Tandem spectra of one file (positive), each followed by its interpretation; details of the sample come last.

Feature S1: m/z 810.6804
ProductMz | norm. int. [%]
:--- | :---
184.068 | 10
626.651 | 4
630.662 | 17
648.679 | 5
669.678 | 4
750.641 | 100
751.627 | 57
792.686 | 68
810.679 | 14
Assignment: Best ion formula, uncertain: C48H92NO8+. This scan alone may not settle the call. Retention 23.6 min.

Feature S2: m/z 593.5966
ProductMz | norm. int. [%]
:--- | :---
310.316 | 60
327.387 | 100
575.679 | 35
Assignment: Best ion formula, uncertain: C38H77N2O2+. This scan alone may not settle the call. Retention 24.0 min.

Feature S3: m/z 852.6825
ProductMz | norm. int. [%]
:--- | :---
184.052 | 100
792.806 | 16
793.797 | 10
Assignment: Probably PC O-42:4, C50H94NO7P, as [M+H]+. This scan alone may not settle the call. (p = 0.75). Retention 24.0 min.

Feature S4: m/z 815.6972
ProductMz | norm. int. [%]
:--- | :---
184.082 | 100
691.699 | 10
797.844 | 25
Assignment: Composition C47H96N2O6P+; not identified further. This scan alone may not settle the call. Retention 24.0 min.

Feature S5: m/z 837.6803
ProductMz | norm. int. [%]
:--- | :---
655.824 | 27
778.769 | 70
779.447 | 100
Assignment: Composition C47H95N2NaO6P+; not identified further. This scan alone may not settle the call. Some main peaks are unassigned, so the spectrum may be mixed. Retention 24.2 min.

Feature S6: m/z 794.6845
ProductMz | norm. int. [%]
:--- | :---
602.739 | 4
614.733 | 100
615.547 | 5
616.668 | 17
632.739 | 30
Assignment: Composition C48H92NO7+; not identified further. This scan alone may not settle the call. Some main peaks are unassigned, so the spectrum may be mixed. Retention 24.4 min.

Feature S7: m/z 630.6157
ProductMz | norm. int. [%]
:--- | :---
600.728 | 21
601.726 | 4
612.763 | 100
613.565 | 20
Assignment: Best ion formula, uncertain: C42H80NO2+. This scan alone may not settle the call. Some main peaks are unassigned, so the spectrum may be mixed. Retention 24.5 min.

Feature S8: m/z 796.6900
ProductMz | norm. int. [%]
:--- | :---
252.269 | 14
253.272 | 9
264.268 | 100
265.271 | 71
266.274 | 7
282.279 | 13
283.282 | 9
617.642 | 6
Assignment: Tentatively the lipid HexCer 42:1;O2 (C48H93NO8, [M+H-H2O]+). What was isolated is the M+2 isotope of that ion. (p = 0.55). Retention 24.5 min.

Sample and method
Sample origin: Homo sapiens
Mass spectrometer: LTQ Velos ETD
Run details: clinical group: reference population, no known metabolic disease; material: blood plasma; method: LC-MS/MS lipidomics positive mode
Study: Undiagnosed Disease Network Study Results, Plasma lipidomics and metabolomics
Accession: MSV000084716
